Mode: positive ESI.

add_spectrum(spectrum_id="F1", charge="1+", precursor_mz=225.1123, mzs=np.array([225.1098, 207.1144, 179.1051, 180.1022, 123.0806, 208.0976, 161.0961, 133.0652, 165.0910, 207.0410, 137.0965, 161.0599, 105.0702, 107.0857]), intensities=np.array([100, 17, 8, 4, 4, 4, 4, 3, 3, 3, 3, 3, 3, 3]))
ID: By mass alone: 137.0965 C9H13O+, 123.0806 C8H11O+, 107.0857 C8H11+, 105.0702 C8H9+. Formula: undetermined. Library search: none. Eluted at 2.2 min.

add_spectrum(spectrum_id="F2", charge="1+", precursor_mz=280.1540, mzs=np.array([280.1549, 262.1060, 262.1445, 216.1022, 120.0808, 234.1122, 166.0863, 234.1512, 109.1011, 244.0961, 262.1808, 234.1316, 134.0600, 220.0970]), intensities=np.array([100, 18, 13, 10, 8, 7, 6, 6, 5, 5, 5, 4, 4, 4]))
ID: By mass alone: 120.0808 C8H10N+, 109.1011 C8H13+. Commonly read as 120.0808 (phenylalanine immonium), though other structures fit. Formula: undetermined. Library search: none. Eluted at 2.6 min.

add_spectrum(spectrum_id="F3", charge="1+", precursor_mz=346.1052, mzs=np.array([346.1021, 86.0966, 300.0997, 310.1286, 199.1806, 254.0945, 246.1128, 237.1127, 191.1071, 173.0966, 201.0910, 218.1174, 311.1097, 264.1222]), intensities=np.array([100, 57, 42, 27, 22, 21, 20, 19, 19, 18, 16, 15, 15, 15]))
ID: By mass alone: 86.0966 C5H12N+. Commonly read as 86.0966 (leucine or isoleucine immonium), though other structures fit. Formula: undetermined. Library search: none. Eluted at 2.9 min.

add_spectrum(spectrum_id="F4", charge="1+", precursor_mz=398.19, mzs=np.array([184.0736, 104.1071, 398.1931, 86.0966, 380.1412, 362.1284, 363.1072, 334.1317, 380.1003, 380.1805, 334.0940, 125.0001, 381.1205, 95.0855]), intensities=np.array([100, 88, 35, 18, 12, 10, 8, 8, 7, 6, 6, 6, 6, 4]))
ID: By mass alone: 104.1071 C5H14NO+, 86.0966 C5H12N+. Commonly read as 104.1071 (choline), though other structures fit. Formula: undetermined. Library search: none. Eluted at 2.9 min.

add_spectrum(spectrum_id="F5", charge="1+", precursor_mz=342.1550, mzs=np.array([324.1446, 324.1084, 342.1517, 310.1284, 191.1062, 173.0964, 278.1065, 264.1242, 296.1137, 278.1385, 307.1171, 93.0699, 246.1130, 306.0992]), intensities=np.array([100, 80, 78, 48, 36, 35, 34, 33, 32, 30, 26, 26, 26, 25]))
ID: By mass alone: 93.0699 C7H9+. Formula: undetermined. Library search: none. Eluted at 3.2 min.

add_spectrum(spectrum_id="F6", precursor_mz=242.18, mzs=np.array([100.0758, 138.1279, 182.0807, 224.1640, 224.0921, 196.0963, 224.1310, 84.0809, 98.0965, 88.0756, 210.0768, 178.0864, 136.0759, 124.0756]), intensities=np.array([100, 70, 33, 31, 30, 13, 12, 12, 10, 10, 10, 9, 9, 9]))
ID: Formula: undetermined. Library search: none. Eluted at 3.2 min.

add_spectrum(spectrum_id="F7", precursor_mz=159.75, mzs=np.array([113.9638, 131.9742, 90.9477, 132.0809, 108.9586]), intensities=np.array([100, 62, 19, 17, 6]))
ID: Likely inorganic or metal-containing ion. Eluted at 3.4 min.

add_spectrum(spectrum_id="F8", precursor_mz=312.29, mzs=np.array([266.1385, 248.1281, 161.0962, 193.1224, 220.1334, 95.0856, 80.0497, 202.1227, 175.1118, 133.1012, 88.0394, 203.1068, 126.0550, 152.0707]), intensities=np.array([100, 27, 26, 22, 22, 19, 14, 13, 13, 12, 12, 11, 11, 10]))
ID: By mass alone: 95.0856 C7H11+, 88.0394 C3H6NO2+, 80.0497 C5H6N+. Formula: undetermined. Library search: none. Eluted at 3.4 min.

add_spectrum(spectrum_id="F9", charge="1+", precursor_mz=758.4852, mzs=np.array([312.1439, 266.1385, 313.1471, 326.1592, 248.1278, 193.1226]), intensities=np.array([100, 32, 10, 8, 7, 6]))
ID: Formula: undetermined. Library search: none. Eluted at 3.4 min.

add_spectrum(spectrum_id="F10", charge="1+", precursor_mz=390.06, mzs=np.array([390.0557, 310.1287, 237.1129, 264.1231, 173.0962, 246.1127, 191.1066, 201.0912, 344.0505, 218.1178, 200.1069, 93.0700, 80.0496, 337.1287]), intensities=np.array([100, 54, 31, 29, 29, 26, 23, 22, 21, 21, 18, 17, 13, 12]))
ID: By mass alone: 93.0700 C7H9+, 80.0496 C5H6N+. Formula: undetermined. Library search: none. Eluted at 4.0 min.

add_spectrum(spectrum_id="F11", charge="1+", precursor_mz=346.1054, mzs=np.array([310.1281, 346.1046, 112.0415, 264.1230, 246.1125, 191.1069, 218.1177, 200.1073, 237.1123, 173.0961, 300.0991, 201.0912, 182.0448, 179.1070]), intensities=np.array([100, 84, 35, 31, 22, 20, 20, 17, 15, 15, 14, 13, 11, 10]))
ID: Formula: undetermined. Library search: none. Eluted at 4.3 min.

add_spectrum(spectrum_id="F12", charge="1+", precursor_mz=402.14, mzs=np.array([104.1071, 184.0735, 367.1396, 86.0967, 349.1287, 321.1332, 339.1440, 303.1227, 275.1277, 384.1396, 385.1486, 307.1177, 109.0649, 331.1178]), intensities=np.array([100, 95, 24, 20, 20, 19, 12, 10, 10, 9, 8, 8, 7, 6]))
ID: By mass alone: 109.0649 C7H9O+, 104.1071 C5H14NO+, 86.0967 C5H12N+. Commonly read as 104.1071 (choline), though other structures fit. Formula: undetermined. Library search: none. Eluted at 4.5 min.

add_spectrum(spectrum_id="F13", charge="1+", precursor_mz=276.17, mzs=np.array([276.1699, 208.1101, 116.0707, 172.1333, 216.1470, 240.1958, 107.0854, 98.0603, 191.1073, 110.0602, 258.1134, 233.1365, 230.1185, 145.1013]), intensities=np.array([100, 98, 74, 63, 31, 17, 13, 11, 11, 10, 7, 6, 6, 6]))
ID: By mass alone: 172.1333 C9H18NO2+, 116.0707 C5H10NO2+, 110.0602 C6H8NO+, 107.0854 C8H11+, 98.0603 C5H8NO+. Formula: undetermined. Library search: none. Eluted at 5.5 min.

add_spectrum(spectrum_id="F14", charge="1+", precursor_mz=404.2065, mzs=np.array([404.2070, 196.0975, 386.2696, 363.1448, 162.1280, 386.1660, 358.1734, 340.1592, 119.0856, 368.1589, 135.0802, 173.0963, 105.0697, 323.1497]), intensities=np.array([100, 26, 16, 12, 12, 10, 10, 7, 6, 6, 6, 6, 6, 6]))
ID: By mass alone: 162.1280 C11H16N+, 135.0802 C9H11O+, 119.0856 C9H11+, 105.0697 C8H9+. Formula: undetermined. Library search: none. Eluted at 5.8 min.

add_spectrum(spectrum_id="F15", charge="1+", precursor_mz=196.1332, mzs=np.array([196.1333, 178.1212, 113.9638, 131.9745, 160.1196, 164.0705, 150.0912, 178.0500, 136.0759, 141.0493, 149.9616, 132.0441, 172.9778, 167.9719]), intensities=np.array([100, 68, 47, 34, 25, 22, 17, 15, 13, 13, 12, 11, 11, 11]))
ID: By mass alone: 150.0912 C9H12NO+, 136.0759 C8H10NO+. Commonly read as 136.0759 (tyrosine immonium), though other structures fit. Formula: undetermined. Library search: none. Eluted at 6.0 min.

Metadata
Source given for the study: environmental samples
Acquired on: Q Exactive
Preparation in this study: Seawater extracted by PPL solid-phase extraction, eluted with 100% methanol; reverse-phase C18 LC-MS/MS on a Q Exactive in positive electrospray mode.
Material: seawater dissolved organic matter
Extract: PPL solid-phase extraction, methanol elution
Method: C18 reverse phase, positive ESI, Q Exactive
Latitude and longitude as deposited: 34.85 N, 121.44 W
Study: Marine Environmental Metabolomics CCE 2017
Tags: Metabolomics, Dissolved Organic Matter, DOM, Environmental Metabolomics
